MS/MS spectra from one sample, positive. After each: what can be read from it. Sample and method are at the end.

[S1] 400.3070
strong (>30%): 271.154 [C14H23O5+] 383.281 [C22H39O5+ (NH3 lost)]
medium (5-30%): 89.055 121.062 133.083 147.074 165.089 [C10H13O2+] 177.107 183.093 209.120 233.189 234.200 272.158 384.291 400.305 [precursor]
weak (<5%): 122.062 271.098 383.325
ID: Ion formula C22H42NO5+; adduct and structure open. This scan alone may not settle the call. RT 14.0 min.

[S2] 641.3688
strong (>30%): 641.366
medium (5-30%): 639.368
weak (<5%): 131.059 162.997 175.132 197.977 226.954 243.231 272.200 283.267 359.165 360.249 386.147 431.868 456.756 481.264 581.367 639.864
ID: Ion formula C32H58KO10+; adduct and structure open. This ion alone may not settle the call. RT 14.0 min.

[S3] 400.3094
strong (>30%): 271.155 [C14H23O5+] 383.279 [C22H39O5+ (NH3 lost)]
medium (5-30%): 89.057 121.060 165.087 272.161 277.220 384.288 400.307 [precursor]
weak (<5%): 89.042 133.083 149.094 162.991 209.117 [C12H17O3+] 265.954
ID: Ion formula C22H42NO5+; adduct and structure open. This scan alone may not settle the call. RT 14.0 min.

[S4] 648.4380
strong (>30%): 277.215 [C18H29O2+] 581.372 648.435
medium (5-30%): 89.056 121.064 131.086 [C10H11+] 133.090 147.081 [C10H11O+] 165.090 [C10H13O2+] 233.192 247.834 259.133 [C16H19O3+] 351.116 410.272 [C19H40NO8+] 471.259 478.701 582.369 633.340
ID: Tentative composition C33H62NO11+. The call may need more than this one scan. RT 14.0 min.

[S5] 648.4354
strong (>30%): 581.370 [C32H53O9+ (CH9NO2 lost)] 648.433 [precursor]
medium (5-30%): 87.039 89.055 131.053 133.083 150.097 210.112 [C11H16NO3+] 216.926 233.185 273.186 [C18H25O2+] 349.215 [C24H29O2+] 478.287 478.325 481.265 [C22H41O11+] 500.281 519.260 582.367 [C31H52NO9+ (C2H10O2 lost)]
ID: Tentative composition C33H62NO11+. The call may need more than this one scan. RT 14.1 min.

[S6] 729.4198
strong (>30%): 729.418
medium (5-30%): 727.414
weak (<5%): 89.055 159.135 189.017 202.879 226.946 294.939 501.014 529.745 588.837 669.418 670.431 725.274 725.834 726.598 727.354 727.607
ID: Ion formula C36H66KO12+; adduct and structure open. This ion alone may not settle the call. RT 14.1 min.

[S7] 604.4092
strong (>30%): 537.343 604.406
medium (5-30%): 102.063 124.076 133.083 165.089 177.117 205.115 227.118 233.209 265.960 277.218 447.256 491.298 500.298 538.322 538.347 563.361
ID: Tentative composition C28H62NO10S+. The call may need more than this one scan. RT 14.1 min.

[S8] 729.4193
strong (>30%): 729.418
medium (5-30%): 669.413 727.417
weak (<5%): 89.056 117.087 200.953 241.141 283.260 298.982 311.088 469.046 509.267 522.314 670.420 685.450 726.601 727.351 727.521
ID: Ion formula C36H66KO12+; adduct and structure open. This ion alone may not settle the call. RT 14.1 min.

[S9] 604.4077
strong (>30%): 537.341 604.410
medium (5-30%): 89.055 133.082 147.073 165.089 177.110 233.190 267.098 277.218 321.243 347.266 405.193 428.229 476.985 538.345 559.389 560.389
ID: Tentative composition C28H62NO10S+. The call may need more than this one scan. RT 14.1 min.

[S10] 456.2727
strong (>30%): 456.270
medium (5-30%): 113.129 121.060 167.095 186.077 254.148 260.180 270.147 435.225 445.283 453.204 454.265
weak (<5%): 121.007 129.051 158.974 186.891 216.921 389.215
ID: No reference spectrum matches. No formula scored well. RT 14.1 min.

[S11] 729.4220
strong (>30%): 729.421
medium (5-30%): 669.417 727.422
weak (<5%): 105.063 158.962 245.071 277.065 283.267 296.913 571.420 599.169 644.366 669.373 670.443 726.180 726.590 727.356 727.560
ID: Ion formula C36H66KO12+; adduct and structure open. This ion alone may not settle the call. RT 14.1 min.

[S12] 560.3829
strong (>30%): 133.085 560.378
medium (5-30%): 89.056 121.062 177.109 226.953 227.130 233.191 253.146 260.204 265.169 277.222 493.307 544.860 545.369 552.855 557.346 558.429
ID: Tentative composition C29H54NO9+. The call may need more than this one scan. RT 14.1 min.

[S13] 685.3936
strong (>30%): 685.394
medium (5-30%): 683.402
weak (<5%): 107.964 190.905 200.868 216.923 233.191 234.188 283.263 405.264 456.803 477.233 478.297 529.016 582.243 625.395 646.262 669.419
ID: Ion formula C34H62KO11+; adduct and structure open. This ion alone may not settle the call. RT 14.1 min.

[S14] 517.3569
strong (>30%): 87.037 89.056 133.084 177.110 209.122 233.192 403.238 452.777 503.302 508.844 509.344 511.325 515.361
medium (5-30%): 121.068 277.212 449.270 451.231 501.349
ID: Tentative composition C28H51O8+. What was isolated is the M+2 isotope of that ion. RT 14.2 min.

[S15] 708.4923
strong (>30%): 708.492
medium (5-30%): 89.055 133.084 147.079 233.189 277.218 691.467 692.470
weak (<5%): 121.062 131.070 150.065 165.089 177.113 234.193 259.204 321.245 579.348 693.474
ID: Ion formula C36H70NO12+; adduct and structure open. This scan alone may not settle the call. RT 14.2 min.

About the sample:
Organism: Citrus sinensis
Mass spectrometer: maXis 4G
Extract: ethanol (100%)
Material: leaf
Data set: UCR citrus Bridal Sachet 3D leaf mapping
